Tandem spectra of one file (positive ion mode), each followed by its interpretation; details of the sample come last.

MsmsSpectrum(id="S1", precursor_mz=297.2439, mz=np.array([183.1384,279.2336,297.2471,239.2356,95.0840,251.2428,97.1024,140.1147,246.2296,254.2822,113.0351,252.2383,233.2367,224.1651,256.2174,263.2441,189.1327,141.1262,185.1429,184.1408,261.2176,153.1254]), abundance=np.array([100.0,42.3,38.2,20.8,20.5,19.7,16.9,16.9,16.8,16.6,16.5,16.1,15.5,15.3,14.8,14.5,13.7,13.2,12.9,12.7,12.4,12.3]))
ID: Tentative composition C18H33O3+. Elutes at 379 s.

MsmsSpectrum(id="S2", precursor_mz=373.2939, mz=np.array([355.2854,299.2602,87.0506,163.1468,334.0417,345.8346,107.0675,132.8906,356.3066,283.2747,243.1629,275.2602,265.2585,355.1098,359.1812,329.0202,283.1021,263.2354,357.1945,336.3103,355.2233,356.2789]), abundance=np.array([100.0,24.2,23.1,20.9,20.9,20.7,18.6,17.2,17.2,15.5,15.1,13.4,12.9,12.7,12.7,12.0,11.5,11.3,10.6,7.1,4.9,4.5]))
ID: Composition C21H41O5+; not identified further. This scan alone may not settle the call. Some main peaks are unassigned, so the spectrum may be mixed. Elutes at 379 s.

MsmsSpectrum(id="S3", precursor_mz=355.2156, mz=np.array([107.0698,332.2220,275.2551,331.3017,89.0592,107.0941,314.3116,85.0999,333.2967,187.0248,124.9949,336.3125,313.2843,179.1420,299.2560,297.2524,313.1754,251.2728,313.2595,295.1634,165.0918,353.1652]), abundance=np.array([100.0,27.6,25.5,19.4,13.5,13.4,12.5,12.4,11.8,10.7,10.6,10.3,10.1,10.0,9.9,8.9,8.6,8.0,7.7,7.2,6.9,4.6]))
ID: Tentatively 2-(2-dodecoxyethoxy)ethyl hydrogen sulfate, CCCCCCCCCCCCOCCOCCOS(=O)(=O)O or a related isomer (C16H34O6S, [M+H]+). Elutes at 381 s.

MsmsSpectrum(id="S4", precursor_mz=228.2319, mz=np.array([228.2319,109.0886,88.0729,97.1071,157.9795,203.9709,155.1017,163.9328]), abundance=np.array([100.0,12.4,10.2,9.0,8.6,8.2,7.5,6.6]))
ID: Tentative composition C14H30NO+. This scan alone may not settle the call. Elutes at 383 s.

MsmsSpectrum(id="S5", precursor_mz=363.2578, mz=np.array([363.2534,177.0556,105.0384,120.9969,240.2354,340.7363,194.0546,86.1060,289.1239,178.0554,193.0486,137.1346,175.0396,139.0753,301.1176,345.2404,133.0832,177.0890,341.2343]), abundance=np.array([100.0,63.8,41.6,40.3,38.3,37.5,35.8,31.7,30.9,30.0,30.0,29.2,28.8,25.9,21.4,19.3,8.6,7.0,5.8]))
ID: Tentative composition C19H39O4S+. This scan alone may not settle the call. Elutes at 384 s.

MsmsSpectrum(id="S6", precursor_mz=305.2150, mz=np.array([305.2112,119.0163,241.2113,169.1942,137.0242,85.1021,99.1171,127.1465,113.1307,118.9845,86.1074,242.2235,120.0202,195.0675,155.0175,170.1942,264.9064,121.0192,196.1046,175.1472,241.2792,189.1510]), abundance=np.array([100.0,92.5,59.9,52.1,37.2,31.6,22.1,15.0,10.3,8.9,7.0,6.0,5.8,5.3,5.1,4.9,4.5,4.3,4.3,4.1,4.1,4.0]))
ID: Small ions: 169.1942 C12H25+, 99.1171 C7H15+, 85.1021 C6H13+. No formula scored well. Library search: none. Elutes at 385 s.

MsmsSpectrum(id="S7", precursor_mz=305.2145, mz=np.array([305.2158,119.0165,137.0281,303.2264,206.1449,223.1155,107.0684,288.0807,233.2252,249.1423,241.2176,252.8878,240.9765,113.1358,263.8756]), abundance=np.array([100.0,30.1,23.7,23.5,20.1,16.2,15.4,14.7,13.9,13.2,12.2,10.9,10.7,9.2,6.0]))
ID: Composition C16H33O3S+; not identified further. This scan alone may not settle the call. Elutes at 388 s.

MsmsSpectrum(id="S8", precursor_mz=366.2060, mz=np.array([366.2054,313.1804,314.1824,327.2081,125.9985,329.3180,242.2207,354.2068,120.9967,350.2208,348.2307,304.1220,283.1124,347.1562,125.0183,349.2082,330.3794,128.9916,296.8776,341.0409,296.7516,357.8111]), abundance=np.array([100.0,49.9,16.3,10.4,7.5,6.3,5.9,5.6,5.4,5.3,5.2,4.9,4.8,4.5,4.3,3.6,3.4,2.8,2.7,2.3,1.6,1.5]), label=["C18H33NNaO3S+ (precursor)","C15H30NaO3S+ (C3H3N lost)","","","C3H5NNaOS+","","","","","","","","","","","","","","","","",""])
ID: Tentative composition C18H33NNaO3S+. Another ion of the same compound would help confirm this. Estimated probability 0.78. Elutes at 388 s.

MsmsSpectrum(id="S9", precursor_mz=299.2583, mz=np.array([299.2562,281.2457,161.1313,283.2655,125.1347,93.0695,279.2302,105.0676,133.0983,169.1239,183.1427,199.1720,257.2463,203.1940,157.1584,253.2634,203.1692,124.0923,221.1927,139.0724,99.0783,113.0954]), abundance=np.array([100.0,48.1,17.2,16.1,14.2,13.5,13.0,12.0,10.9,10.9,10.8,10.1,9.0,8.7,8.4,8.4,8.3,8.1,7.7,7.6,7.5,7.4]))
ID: Composition C18H35O3+; not identified further. Elutes at 388 s.

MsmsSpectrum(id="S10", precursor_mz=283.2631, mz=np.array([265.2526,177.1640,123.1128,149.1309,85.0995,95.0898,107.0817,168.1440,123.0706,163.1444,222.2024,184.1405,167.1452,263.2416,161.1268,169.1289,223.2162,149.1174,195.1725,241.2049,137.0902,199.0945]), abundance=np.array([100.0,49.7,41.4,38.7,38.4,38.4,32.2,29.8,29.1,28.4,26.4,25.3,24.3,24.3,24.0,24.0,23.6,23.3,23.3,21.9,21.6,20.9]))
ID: Ion C18H35O2+, likely [M+H]+ of C18H34O2; structure open. Some main peaks are unassigned, so the spectrum may be mixed. Elutes at 389 s.

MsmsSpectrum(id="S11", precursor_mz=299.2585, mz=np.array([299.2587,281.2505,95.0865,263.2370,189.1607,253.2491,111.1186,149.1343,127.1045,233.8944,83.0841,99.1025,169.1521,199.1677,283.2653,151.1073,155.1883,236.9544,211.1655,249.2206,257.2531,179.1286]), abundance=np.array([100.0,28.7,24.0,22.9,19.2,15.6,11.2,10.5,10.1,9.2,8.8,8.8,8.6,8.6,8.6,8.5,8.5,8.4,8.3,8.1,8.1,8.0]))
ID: Composition C18H35O3+; not identified further. Elutes at 390 s.

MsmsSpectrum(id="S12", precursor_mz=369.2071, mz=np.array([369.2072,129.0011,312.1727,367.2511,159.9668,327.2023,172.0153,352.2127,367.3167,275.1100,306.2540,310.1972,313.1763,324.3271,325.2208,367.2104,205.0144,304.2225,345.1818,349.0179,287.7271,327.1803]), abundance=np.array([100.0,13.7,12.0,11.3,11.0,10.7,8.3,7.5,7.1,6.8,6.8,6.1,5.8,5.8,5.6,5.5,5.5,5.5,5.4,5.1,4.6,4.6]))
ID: Tentative composition C18H34NaO4S+. Another ion of the same compound would help confirm this. Elutes at 391 s.

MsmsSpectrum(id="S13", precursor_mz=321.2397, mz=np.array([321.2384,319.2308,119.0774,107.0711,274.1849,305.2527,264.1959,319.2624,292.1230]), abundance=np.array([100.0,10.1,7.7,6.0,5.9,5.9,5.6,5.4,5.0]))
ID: Composition C18H34NaO3+; not identified further. Another ion of the same compound would help confirm this. Elutes at 391 s.

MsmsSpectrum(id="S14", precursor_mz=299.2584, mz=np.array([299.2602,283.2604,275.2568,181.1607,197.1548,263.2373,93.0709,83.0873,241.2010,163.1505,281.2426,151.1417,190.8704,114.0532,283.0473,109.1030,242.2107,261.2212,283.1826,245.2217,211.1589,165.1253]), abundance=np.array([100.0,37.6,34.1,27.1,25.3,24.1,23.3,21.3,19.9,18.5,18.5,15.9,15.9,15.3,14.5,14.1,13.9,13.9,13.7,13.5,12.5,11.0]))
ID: Composition C18H35O3+; not identified further. Elutes at 393 s.

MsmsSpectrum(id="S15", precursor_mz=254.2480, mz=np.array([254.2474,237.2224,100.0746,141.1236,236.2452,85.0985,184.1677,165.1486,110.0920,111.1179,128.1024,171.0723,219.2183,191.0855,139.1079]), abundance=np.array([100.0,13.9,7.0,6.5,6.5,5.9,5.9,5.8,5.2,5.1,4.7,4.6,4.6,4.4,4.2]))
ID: Tentative composition C16H32NO+. Elutes at 394 s.

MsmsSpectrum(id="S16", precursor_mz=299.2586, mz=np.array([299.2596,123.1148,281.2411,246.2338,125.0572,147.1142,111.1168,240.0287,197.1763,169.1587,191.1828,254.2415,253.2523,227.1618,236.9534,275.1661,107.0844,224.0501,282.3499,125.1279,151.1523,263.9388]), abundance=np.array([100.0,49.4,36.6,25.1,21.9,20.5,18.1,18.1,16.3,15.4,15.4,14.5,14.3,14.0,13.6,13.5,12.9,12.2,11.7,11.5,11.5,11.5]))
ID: Tentative composition C18H35O3+. Some main peaks are unassigned, so the spectrum may be mixed. Elutes at 394 s.

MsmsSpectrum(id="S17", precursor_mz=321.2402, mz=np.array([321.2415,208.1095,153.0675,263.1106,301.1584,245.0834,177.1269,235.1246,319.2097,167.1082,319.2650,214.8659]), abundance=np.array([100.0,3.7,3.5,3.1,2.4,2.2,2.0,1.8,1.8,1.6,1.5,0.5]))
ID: Composition C18H34NaO3+; not identified further. Another ion of the same compound would help confirm this. Elutes at 396 s.

MsmsSpectrum(id="S18", precursor_mz=377.2362, mz=np.array([119.0163,377.2344,105.0016,137.0300,191.0381,120.0199,291.2095,169.1931,163.0755,241.2251,167.1744,375.0998,341.2572,177.0215,121.0142,170.1950,127.1491,346.2193,321.2562,335.1661,355.2097,359.2121]), abundance=np.array([100.0,57.1,22.9,20.8,12.8,7.7,7.2,7.2,6.3,6.2,5.9,5.7,5.6,5.5,5.1,5.1,5.0,5.0,4.8,4.8,4.8,4.8]), label=["C4H7O2S+","C19H37O5S+ (precursor)","","","C7H11O4S+","","","","C10H11O2+","","","","","C6H9O4S+","","","C9H19+","","","","",""])
ID: Tentative composition C19H37O5S+. Estimated probability 0.54. Elutes at 396 s.

MsmsSpectrum(id="S19", precursor_mz=377.2357, mz=np.array([377.2352,119.0163,191.0387,105.0030,137.0263,345.2107,85.1004,291.2006,241.2126,169.1959,343.2346,359.2281,120.9996,347.2151,111.1228,97.1006,120.0266,177.0179,363.3072,339.1922,113.1331,344.2270]), abundance=np.array([100.0,94.6,50.5,26.9,20.6,19.0,13.7,11.5,9.9,9.6,8.3,7.8,6.2,6.1,6.0,5.9,5.8,5.5,5.2,5.1,5.0,4.9]), label=["C19H37O5S+ (precursor)","C4H7O2S+","","","C4H9O3S+","C18H33O4S+ (CH4O lost)","C6H13+","C15H31O3S+ (C4H6O2 lost)","","C12H25+","","","","","","C7H13+","","","","","C8H17+",""])
ID: Tentative composition C19H37O5S+. This scan alone may not settle the call. Estimated probability 0.71. Elutes at 397 s.

MsmsSpectrum(id="S20", precursor_mz=487.2945, mz=np.array([407.3349,239.1451,408.3418,133.0853,355.1466,177.1129,257.2458,417.1893,166.0209,214.2251,397.2984,437.1881,280.0663,288.1761,407.4613,467.3734,111.1181,100.1154,178.1164,446.2613,442.1995,286.9016]), abundance=np.array([100.0,32.5,15.1,10.6,9.7,9.5,9.3,9.0,8.6,8.1,8.1,7.6,7.5,7.4,7.0,7.0,6.9,6.5,6.5,6.1,5.7,5.6]), label=["C22H47O6+ (SO3 lost)","C14H23OS+","","C6H13O3+","","C8H17O4+","C16H33O2+","","","","","","","","","","","","","","",""])
ID: Tentatively C12-alkyl-5-ethoxy-sulfate, CCCCCCCCCCCCOCCOCCOCCOCCOCCOS(=O)(=O)O or a related isomer (C22H46O9S, [M+H]+). Class: Organic sulfuric acids and derivatives. This scan alone may not settle the call. Estimated probability 0.70. Elutes at 397 s.
Ranked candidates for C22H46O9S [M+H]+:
- C12-alkyl-5-ethoxy-sulfate, CCCCCCCCCCCCOCCOCCOCCOCCOCCOS(=O)(=O)O 0.70
- other 0.30

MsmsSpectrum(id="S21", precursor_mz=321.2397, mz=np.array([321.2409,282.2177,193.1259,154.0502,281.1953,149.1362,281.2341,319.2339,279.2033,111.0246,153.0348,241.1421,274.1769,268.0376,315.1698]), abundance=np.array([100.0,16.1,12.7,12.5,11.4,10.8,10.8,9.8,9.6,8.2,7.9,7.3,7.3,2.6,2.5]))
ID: Tentative composition C18H34NaO3+. Another ion of the same compound would help confirm this. Elutes at 400 s.

MsmsSpectrum(id="S22", precursor_mz=280.2636, mz=np.array([280.2633,263.2369,245.2276,128.1076,95.0855,264.2408,170.1561,184.1691,142.1266,125.0959,163.1469,137.1317,175.1481,111.1188,156.1417,165.1623,203.1758,193.1572,196.1717,198.1974,81.0703,179.1796]), abundance=np.array([100.0,58.7,17.4,6.9,6.6,6.6,6.1,5.4,5.3,5.2,5.1,4.7,4.6,4.3,4.0,3.9,3.8,3.2,3.2,3.2,2.9,2.7]), label=["C18H34NO+ (precursor)","C18H31O+ (NH3 lost)","C18H29+ (H2O + NH3 lost)","C7H14NO+","C7H11+","","","C11H22NO+ (C7H12 lost)","","C8H13O+","C12H19+","C10H17+","","","","","","","","","C6H9+","C13H23+"])
ID: A weak lead: FA 18:2 amide, C18H33NO, [M+H]+. Estimated probability 0.56. Elutes at 405 s.

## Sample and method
Source: Homo sapiens
Mass spectrometer: maXis
Study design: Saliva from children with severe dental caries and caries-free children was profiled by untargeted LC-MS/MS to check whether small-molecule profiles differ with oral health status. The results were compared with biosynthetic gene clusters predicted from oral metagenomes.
Method: C18 reverse phase, ESI positive, maXis
Extract: methanol-water (4:1)
Dentition stage: Primary
Material: saliva
Clinical group: severe dental caries
Project: Children Saliva
Keywords: Saliva Childhood Caries Health
